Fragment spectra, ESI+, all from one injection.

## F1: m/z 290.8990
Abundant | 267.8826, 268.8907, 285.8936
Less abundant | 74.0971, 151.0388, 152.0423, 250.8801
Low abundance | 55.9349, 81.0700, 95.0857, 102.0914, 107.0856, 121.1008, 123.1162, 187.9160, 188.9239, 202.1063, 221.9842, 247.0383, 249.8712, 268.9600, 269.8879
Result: Small ions: 81.0700 C6H9+. Eluted at 1.7 min.

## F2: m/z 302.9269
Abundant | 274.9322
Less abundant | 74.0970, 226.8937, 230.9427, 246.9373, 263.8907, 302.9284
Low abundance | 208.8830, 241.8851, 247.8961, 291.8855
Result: Reads as inorganic or metal-containing ion. (p = 0.80). Eluted at 1.9 min.

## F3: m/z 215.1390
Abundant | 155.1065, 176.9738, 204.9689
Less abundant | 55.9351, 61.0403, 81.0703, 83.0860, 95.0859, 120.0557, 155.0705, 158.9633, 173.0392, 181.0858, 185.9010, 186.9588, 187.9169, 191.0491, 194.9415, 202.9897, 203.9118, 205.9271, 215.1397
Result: Best ion formula, uncertain: C10H19N2O3+. Another ion of the same compound would help confirm this. Much of the strong signal is not assigned to this ion. Eluted at 1.8 min.

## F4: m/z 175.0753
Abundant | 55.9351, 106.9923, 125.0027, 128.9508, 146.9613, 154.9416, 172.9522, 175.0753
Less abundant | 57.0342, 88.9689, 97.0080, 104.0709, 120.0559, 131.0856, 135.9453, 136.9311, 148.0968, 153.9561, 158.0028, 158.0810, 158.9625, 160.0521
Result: The ion is C11H11O2+. A better scan would help confirm this. Much of the strong signal is not assigned to this ion. Eluted at 1.8 min.

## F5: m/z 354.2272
Abundant | 74.0970 [C4H12N+]
Less abundant | 280.8985, 306.8597, 308.8942, 309.8516, 336.8879
Low abundance | 57.0706 [C4H9+], 73.0474, 75.1002, 91.0580, 244.8593, 288.8484, 293.8564, 310.8598, 332.8399, 337.8461
Result: Best ion formula, uncertain: C19H32NO5+. (p = 0.81). Eluted at 1.8 min.

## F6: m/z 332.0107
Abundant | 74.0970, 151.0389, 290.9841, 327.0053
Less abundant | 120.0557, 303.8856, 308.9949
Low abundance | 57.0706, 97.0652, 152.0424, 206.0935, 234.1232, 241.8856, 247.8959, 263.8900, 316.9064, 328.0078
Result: Small ions: 120.0557 C6H6N3+, 97.0652 C6H9O+, 74.0970 C4H12N+. Eluted at 1.7 min.

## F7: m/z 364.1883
Abundant | 120.0575 [C5H11ClN+]
Less abundant | 74.0970 [C4H12N+], 81.0703 [C6H9+], 122.0546, 123.1168 [C9H15+]
Low abundance | 121.0611, 145.0496 [C6H9O4+], 146.0731 [C7H13ClN+], 151.0387 [C8H7O3+], 256.9397
Result: Best ion formula, uncertain: C17H31ClNO5+. (p = 0.69). Eluted at 1.7 min.
Possible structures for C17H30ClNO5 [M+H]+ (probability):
  CC1(C)CC(OC(=O)CCC(=O)OCCO)CC(C)(C)N1CCCl (in silico) 20%
  not listed 80%

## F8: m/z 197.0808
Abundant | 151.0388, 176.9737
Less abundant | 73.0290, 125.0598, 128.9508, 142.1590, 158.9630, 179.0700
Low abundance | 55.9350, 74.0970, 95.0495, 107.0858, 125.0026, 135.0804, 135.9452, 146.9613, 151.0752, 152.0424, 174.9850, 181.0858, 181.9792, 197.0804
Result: C10H13O4+; most likely C10H12O4 as [M+H]+. No structure assigned. Much of the strong signal is not assigned to this ion. Eluted at 1.8 min.

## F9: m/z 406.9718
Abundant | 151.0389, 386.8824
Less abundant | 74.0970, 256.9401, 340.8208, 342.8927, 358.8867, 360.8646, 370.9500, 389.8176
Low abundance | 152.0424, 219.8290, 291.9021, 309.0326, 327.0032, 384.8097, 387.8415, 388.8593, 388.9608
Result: Reads as inorganic or metal-containing ion. (p = 0.65). Eluted at 1.7 min.

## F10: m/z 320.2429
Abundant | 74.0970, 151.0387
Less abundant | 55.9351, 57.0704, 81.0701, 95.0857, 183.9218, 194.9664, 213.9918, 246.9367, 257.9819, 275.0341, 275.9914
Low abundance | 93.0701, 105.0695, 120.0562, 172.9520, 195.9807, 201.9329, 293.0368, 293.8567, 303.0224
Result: Best ion formula, uncertain: C16H34NO5+. Eluted at 1.8 min.

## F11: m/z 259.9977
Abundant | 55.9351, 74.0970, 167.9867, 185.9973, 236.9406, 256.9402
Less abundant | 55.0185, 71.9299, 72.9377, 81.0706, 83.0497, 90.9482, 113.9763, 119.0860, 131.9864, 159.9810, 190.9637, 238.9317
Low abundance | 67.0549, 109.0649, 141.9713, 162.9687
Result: Precursor loses C2H2O3 to 185.9973. Eluted at 1.7 min.

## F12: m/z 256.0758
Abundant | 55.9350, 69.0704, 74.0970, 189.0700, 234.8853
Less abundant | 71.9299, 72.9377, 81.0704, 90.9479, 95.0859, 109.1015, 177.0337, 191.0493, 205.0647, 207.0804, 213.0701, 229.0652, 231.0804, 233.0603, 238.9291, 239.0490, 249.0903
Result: Precursor loses NH3 to 239.0490, HCN to 229.0652, HNCO to 213.0701. Small ions: 109.1015 C8H13+, 95.0859 C7H11+, 81.0704 C6H9+, 74.0970 C4H12N+, 69.0704 C5H9+. Eluted at 1.9 min.

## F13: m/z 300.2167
Abundant | 86.0968 [C5H12N+], 102.0916 [C5H12NO+]
Less abundant | 74.0970 [C4H12N+], 84.0812 [C5H10N+], 123.1169 [C9H15+], 274.9319, 300.2165 [C16H30NO4+ (precursor)]
Low abundance | 81.0704 [C6H9+], 87.1001, 112.1123 [C7H14N+], 115.0391 [C5H7O3+]
Result: The ion is C16H30NO4+. A better scan would help confirm this. (p = 0.94). Eluted at 1.8 min.

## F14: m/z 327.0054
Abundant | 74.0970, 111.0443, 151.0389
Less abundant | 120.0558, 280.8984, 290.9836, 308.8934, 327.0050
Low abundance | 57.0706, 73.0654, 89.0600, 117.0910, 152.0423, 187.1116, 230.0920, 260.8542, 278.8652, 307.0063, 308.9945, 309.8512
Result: Small ions: 120.0558 C6H6N3+, 111.0443 C6H7O2+, 89.0600 C4H9O2+, 74.0970 C4H12N+, 73.0654 C4H9O+. Eluted at 1.8 min.

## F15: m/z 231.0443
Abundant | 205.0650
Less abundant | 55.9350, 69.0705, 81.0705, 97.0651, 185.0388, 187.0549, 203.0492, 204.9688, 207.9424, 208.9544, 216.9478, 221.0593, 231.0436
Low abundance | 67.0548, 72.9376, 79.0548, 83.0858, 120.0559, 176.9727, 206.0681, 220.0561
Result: Precursor loses CO to 203.0492, CO2 to 187.0549, CH2O2 to 185.0388. Small ions: 97.0651 C6H9O+, 83.0858 C6H11+, 81.0705 C6H9+, 79.0548 C6H7+, 69.0705 C5H9+. Eluted at 1.7 min.

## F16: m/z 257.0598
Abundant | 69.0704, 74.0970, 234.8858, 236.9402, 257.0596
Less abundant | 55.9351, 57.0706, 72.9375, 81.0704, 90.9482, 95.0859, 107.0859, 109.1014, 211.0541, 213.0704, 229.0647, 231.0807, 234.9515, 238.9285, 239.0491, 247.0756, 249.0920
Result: Precursor loses H2O to 239.0491, CO to 229.0647, CO2 to 213.0704, CH2O2 to 211.0541. Small ions: 109.1014 C8H13+, 107.0859 C8H11+, 95.0859 C7H11+, 81.0704 C6H9+, 69.0704 C5H9+. Eluted at 2.0 min.

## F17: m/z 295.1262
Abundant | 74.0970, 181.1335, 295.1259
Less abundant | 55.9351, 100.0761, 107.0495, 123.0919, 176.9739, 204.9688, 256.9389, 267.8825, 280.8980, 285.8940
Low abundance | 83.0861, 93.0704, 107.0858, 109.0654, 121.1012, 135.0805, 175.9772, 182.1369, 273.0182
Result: Small ions: 135.0805 C9H11O+, 123.0919 C7H11N2+, 109.0654 C7H9O+, 107.0858 C8H11+, 107.0495 C7H7O+, 100.0761 C5H10NO+, 93.0704 C7H9+, 83.0861 C6H11+, 74.0970 C4H12N+. Eluted at 1.9 min.

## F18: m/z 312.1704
Abundant | 74.0970 [C4H12N+], 120.0557 [C6H6N3+]
Less abundant | 187.1115 [C13H15O+], 214.0972 [C12H12N3O+ (C6H10O lost)]
Low abundance | 57.0705 [C4H9+], 67.0548 [C5H7+], 95.0495 [C6H7O+], 121.0590, 176.9737, 214.9886, 256.9399, 257.0361, 285.0311
Result: Best ion formula, uncertain: C18H22N3O2+. (p = 0.69). Eluted at 1.9 min.

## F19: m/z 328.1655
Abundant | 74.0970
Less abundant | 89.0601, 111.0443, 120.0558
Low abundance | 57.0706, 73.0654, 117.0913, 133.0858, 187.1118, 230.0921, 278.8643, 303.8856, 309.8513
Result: Formula candidates: C18H22N3O3+, score 0.82. The first would be C18H21N3O3 as [M+H]+. Under C18H22N3O3+: fragment formulas: 230.0921 C12H12N3O2+, 187.1118 C13H15O+, 120.0558 C6H6N3+, 117.0913 C6H13O2+, 111.0443 C6H7O2+, 74.0970 C4H12N+, 73.0654 C4H9O+, 57.0706 C4H9+. Eluted at 1.9 min.

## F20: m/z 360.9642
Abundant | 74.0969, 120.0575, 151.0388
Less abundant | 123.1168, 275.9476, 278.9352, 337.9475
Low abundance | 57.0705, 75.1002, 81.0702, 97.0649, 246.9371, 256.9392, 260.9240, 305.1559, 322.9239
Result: Small ions: 151.0388 C8H7O3+, 123.1168 C9H15+, 81.0702 C6H9+, 74.0969 C4H12N+. Eluted at 1.7 min.

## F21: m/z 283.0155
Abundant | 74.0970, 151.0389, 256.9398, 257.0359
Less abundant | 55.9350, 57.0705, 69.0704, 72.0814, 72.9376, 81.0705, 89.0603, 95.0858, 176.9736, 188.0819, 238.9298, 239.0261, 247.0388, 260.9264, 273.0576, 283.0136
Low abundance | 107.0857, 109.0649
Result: Precursor loses HCl to 247.0388, CO2 to 239.0261. Small ions: 74.0970 C4H12N+, 72.0814 C4H10N+, 69.0704 C5H9+. Eluted at 1.7 min.

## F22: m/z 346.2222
Abundant | 74.0970 [C4H12N+]
Less abundant | 83.0497 [C5H7O+], 267.8827, 285.8935
Low abundance | 57.0706 [C4H9+], 157.0719, 268.8895, 274.9328
Result: C17H32NO6+; most likely C17H31NO6 as [M+H]+. No structure assigned. (p = 0.71). Eluted at 1.8 min.
Possible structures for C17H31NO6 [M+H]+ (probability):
  CC(C)CNC(=O)C=CCCC(C)OC1CC(O)C(O)C(CO)O1 10%
  CC(C)CNC(=O)C=CCCC(C)OC1OC(CO)C(O)CC1O 4%
  not listed 86%

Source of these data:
Source given for the study: environmental samples
Mass spectrometer: Q Exactive HF
Preparation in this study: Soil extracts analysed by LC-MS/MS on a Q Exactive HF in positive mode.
This injection: material: forest soil; method: positive mode LC-MS/MS, Q Exactive HF; setting: forest
Dataset: Tuebingen Forest Soil Meta-Metabolome
